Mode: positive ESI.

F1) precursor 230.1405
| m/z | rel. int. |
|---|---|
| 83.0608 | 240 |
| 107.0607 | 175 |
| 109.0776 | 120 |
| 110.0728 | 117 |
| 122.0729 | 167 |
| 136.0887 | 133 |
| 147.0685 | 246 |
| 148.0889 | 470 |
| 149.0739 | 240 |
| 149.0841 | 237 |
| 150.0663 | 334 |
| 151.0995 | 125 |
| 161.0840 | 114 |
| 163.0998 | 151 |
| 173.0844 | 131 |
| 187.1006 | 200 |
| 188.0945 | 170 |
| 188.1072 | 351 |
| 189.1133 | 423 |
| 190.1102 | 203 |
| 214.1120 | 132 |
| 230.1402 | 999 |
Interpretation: Best ion formula, uncertain: C12H16N5+. This ion alone may not settle the call. Some main peaks are unassigned, so the spectrum may be mixed. It comes off at 7.3 min.

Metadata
Sample origin: Homo sapiens
MS platform: Q Exactive
Preparation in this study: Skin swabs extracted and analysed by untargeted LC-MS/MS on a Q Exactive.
Material: skin swab
Dataset: MS Person Group 2
Tags: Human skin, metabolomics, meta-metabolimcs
